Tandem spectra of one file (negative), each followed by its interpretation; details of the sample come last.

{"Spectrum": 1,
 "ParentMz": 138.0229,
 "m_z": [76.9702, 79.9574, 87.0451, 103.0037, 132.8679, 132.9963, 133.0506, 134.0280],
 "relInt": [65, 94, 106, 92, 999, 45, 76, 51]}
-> Likely formula C3H9NO3S ([M-H]-, ion C3H8NO3S-). Some main peaks are unassigned, so the spectrum may be mixed.

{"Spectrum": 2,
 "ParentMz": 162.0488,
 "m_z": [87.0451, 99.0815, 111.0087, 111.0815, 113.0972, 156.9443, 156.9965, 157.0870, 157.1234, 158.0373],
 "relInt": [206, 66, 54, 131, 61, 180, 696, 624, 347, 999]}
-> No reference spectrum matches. No formula scored well.

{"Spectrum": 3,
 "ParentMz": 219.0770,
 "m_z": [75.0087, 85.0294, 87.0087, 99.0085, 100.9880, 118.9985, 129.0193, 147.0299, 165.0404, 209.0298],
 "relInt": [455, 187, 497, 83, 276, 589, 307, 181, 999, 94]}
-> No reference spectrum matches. No formula scored well. By mass alone: 99.0085 C4H3O3-, 87.0087 C3H3O3-, 85.0294 C4H5O2-, 75.0087 C2H3O3-.
